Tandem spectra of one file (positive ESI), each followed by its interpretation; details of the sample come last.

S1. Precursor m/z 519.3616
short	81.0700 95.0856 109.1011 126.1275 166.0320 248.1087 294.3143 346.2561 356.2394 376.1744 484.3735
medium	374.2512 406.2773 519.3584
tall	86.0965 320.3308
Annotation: By mass alone: 86.0965 C5H12N+. Commonly read as 86.0965 (leucine or isoleucine immonium), though other structures fit. Ranked ion formulas (unconfirmed): C30H51N2O3S+ (91% of fragment height). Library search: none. RT 6.8 min.

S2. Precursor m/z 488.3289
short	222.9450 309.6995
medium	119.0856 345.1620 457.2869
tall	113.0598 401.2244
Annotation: Precursor loses CH5N to 457.2869. By mass alone: 119.0856 C9H11+, 113.0598 C6H9O2+. Ranked ion formulas (unconfirmed): C29H47NO3P+ (92% of fragment height). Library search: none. RT 7.0 min.

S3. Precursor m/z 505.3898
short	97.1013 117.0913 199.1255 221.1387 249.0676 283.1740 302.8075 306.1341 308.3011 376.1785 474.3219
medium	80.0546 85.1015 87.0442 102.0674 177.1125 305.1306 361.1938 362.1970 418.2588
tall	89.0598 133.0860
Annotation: By mass alone: 133.0860 C6H13O3+, 97.1013 C7H13+, 89.0598 C4H9O2+, 87.0442 C4H7O2+, 85.1015 C6H13+. Commonly read as 133.0860 (polyethylene glycol unit), 89.0598 (polyethylene glycol unit), though other structures fit. No confident formula. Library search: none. RT 7.3 min.

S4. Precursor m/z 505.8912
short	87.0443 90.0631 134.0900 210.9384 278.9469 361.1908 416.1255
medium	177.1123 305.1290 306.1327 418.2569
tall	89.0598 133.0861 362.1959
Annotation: By mass alone: 133.0861 C6H13O3+, 89.0598 C4H9O2+, 87.0443 C4H7O2+. Commonly read as 133.0861 (polyethylene glycol unit), 89.0598 (polyethylene glycol unit), though other structures fit. No confident formula. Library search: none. RT 7.3 min.

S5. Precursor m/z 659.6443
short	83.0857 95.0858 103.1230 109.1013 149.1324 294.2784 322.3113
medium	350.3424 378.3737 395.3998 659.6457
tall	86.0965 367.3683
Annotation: Best ion formula, uncertain: C43H83N2O2+. (p = 0.72). RT 7.9 min.
Fragment ions: m/z 659.6457 C43H83N2O2+ (precursor); m/z 395.3998 C25H51N2O+; m/z 378.3737 C25H48NO+; m/z 367.3683 C23H47N2O+; m/z 350.3424 C23H44NO+; m/z 103.1230 C5H15N2+; m/z 86.0965 C5H12N+

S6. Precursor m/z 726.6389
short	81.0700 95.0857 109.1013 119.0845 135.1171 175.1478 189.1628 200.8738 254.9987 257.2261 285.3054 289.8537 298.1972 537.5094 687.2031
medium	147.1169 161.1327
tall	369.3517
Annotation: A weak lead: CE 20:2;O2, C47H80O4, [M+NH4]+. (p = 0.81). RT 8.8 min.
Fragment ions: m/z 369.3517 C27H45+; m/z 257.2261 C19H29+; m/z 175.1478 C13H19+; m/z 161.1327 C12H17+; m/z 147.1169 C11H15+; m/z 135.1171 C10H15+; m/z 109.1013 C8H13+; m/z 95.0857 C7H11+; m/z 81.0700 C6H9+

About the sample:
Species: Homo sapiens
Mass spectrometer: Q Exactive
Preparation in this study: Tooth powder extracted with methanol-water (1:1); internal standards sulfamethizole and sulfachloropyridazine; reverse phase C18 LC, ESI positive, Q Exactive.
Extract: methanol-water (1:1)
Clinical group: no disease reported
Method: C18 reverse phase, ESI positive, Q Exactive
Material: tooth powder
Dataset: phase2 1000 teeth
Tags: Teeth, Stains
